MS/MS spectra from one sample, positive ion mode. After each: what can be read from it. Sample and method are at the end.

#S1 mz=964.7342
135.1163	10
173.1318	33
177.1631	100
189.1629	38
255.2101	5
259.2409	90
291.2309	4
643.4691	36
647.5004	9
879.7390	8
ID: Tentative composition C63H98NO6+. (p = 0.51). tR 70.2 min.
Peak assignments: 135.1163 = C10H15+ | 173.1318 = C13H17+ | 177.1631 = C13H21+ | 189.1629 = C14H21+ | 255.2101 = C19H27+ | 259.2409 = C19H31+ | 291.2309 = C19H31O2+ | 643.4691 = C43H63O4+ | 647.5004 = C43H67O4+

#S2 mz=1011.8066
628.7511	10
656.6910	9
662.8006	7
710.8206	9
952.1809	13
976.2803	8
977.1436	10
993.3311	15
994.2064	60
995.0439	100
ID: Tentative composition C65H107N2O6+. This ion alone may not settle the call. tR 72.5 min.

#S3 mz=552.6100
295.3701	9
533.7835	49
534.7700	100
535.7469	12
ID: Reads as inorganic or metal-containing ion. (p = 0.65). tR 67.2 min.

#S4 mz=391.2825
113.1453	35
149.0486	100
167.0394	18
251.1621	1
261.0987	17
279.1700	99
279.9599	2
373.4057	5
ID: Tentative composition C24H39O4+. This scan alone may not settle the call. Some main peaks are unassigned, so the spectrum may be mixed. tR 69.4 min.

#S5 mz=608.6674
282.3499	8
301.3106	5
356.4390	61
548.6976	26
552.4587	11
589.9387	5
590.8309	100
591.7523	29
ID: Tentative composition C41H86NO+. This scan alone may not settle the call. tR 68.0 min.

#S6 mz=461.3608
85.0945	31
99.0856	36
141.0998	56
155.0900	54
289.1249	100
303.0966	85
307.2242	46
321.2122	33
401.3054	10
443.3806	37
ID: The ion is C29H49O4+. This scan alone may not settle the call. Some main peaks are unassigned, so the spectrum may be mixed. tR 67.6 min.

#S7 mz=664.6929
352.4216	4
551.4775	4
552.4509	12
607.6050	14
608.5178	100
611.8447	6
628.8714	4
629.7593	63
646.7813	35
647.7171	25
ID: Reads as inorganic or metal-containing ion. (p = 0.65). tR 68.0 min.

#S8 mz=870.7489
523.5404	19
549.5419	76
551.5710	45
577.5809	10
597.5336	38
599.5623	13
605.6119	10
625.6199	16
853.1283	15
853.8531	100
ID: Tentative composition C55H100NO6+. tR 69.3 min.

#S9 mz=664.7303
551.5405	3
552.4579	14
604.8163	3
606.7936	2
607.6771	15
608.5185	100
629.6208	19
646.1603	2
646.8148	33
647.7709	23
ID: Reads as inorganic or metal-containing ion. (p = 0.65). tR 70.4 min.

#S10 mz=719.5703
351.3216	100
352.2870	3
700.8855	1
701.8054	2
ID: Tentatively the lipid CE 22:6 (C49H76O2, [M+Na]+). This ion alone may not settle the call. (p = 0.66). tR 71.2 min.
Peak assignments: 351.3216 = C21H44NaO2+

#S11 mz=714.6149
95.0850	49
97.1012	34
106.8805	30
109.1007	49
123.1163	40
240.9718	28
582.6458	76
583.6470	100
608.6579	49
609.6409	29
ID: The ion is C49H80NO2+. This scan alone may not settle the call. tR 71.1 min.

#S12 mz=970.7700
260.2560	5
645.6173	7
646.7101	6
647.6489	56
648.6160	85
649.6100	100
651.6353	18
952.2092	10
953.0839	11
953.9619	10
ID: Tentative composition C63H102NO6+. What was isolated is the M+2 isotope of that ion. (p = 0.64). tR 72.0 min.

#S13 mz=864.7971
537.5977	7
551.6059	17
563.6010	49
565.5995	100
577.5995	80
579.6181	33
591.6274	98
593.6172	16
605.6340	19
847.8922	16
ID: Tentative composition C54H106NO6+. This scan alone may not settle the call. tR 71.2 min.

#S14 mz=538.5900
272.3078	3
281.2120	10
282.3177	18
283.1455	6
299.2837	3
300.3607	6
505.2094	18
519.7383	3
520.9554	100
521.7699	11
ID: Tentative composition C36H76NO+. This scan alone may not settle the call. tR 66.7 min.

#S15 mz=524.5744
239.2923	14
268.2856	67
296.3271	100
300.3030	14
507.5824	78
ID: Tentative composition C35H74NO+. tR 70.0 min.

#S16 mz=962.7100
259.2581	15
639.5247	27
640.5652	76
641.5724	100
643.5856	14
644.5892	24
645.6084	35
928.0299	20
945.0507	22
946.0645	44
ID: Tentative composition C63H94NO6+. What was isolated is the M+2 isotope of that ion. (p = 0.60). tR 68.4 min.

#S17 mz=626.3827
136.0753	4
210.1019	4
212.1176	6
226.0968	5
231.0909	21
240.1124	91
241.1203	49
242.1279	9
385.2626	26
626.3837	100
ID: Tentative composition C41H48N5O+. (p = 0.51). tR 66.7 min.
Peak assignments: 136.0753 = C8H10NO+ | 210.1019 = C13H12N3+ | 212.1176 = C13H14N3+ | 226.0968 = C13H12N3O+ | 231.0909 = C16H11N2+ | 240.1124 = C14H14N3O+ | 241.1203 = C14H15N3O+• | 242.1279 = C14H16N3O+ | 385.2626 = C27H33N2+ | 626.3837 = precursor

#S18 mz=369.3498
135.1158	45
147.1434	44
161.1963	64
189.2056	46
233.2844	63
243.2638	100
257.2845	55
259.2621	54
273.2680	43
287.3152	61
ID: The ion is C27H45+. This scan alone may not settle the call. Some main peaks are unassigned, so the spectrum may be mixed. tR 71.9 min.

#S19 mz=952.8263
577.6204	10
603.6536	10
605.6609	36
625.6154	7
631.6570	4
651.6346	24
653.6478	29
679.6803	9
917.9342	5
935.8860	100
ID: The ion is C61H110NO6+. This scan alone may not settle the call. Some main peaks are unassigned, so the spectrum may be mixed. tR 70.8 min.

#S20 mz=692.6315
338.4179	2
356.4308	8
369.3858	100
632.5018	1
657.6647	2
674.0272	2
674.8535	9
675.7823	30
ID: Tentative composition C47H82NO2+. Some main peaks are unassigned, so the spectrum may be mixed. tR 72.1 min.

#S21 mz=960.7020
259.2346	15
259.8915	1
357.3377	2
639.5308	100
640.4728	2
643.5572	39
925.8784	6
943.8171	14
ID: Tentative composition C63H94NO6+. This scan alone may not settle the call. (p = 0.71). tR 68.2 min.
Peak assignments: 639.5308 = C42H71O4+

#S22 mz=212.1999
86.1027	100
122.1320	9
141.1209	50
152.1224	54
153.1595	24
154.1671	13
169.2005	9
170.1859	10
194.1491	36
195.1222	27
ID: Tentative composition C13H26NO+. Some main peaks are unassigned, so the spectrum may be mixed. tR 72.4 min.

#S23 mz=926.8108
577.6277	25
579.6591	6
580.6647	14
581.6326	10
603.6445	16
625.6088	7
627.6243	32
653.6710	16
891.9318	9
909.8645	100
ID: Tentative composition C59H108NO6+. tR 70.6 min.

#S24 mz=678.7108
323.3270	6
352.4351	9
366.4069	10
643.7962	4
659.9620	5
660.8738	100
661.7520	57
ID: Reads as inorganic or metal-containing ion. This scan alone may not settle the call. (p = 0.54). tR 67.4 min.

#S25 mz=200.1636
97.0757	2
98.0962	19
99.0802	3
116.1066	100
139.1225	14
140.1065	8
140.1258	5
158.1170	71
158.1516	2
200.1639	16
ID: Ion C11H22NO2+, likely [M+H]+ of C11H21NO2; structure open. (p = 0.74). tR 71.5 min.
Peak assignments: 98.0962 = C6H12N+ | 116.1066 = C6H14NO+ | 140.1065 = C8H14NO+ | 158.1170 = C8H16NO2+ | 200.1639 = precursor

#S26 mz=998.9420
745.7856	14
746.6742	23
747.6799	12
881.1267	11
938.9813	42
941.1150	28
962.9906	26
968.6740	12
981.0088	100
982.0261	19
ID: Tentative composition C65H124NO5+. This scan alone may not settle the call. tR 68.1 min.

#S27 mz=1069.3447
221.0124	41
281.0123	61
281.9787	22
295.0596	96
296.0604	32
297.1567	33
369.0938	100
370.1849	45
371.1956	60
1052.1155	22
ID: Reads as siloxane background ion. This scan alone may not settle the call. (p = 0.93). tR 68.5 min.

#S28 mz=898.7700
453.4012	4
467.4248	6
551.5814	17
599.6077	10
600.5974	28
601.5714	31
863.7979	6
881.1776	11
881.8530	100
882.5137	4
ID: Tentative composition C57H102NO6+. What was isolated is the M+2 isotope of that ion. tR 68.9 min.

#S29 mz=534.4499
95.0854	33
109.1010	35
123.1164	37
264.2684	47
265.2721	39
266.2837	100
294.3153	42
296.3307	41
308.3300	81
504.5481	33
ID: Tentative formulas, best first: C33H60NO4+ (score 0.83, explains 79%). Assuming C33H60NO4+: fragment formulas: 308.3300 C21H42N+, 296.3307 C20H42N+, 294.3153 C20H40N+, 266.2837 C18H36N+, 264.2684 C18H34N+, 123.1164 C9H15+, 109.1010 C8H13+, 95.0854 C7H11+. tR 66.8 min.

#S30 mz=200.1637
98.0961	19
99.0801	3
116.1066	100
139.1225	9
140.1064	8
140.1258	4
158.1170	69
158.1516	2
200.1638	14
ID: Ion C11H22NO2+, likely [M+H]+ of C11H21NO2; structure open. (p = 0.74). tR 72.5 min.
Peak assignments: 98.0961 = C6H12N+ | 116.1066 = C6H14NO+ | 140.1064 = C8H14NO+ | 158.1170 = C8H16NO2+ | 200.1638 = precursor

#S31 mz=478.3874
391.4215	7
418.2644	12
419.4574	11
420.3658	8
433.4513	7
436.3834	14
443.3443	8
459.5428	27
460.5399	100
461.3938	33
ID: The ion is C29H52NO4+. This scan alone may not settle the call. tR 66.9 min.

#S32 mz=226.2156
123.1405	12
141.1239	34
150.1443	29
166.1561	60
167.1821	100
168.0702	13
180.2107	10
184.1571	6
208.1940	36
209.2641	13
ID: Tentative composition C14H28NO+. This scan alone may not settle the call. Some main peaks are unassigned, so the spectrum may be mixed. tR 70.6 min.

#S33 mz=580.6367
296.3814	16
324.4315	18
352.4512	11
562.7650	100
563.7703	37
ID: Reads as inorganic or metal-containing ion. This scan alone may not settle the call. (p = 0.78). tR 69.8 min.

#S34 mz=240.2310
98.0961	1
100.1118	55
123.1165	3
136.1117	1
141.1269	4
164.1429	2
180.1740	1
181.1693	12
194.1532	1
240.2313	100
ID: Ion C15H30NO+, likely [M+H]+ of C15H29NO; structure open. (p = 0.76). tR 72.6 min.
Peak assignments: 100.1118 = C6H14N+ | 123.1165 = C9H15+ | 141.1269 = C9H17O+ | 240.2313 = precursor

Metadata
Organism or sample type: Homo sapiens
MS platform: LTQ Orbitrap Velos
Preparation in this study: MPLEx chloroform/methanol extraction of cells, lipid (organic) phase dried; LC-MS/MS lipidomics in positive mode on a C18 HSS T3 column, LTQ Orbitrap Velos.
Time: 0 h
Material: primary lung fibroblasts
Method: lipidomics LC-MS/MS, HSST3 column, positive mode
Treatment: icMERS-CoV infection
Data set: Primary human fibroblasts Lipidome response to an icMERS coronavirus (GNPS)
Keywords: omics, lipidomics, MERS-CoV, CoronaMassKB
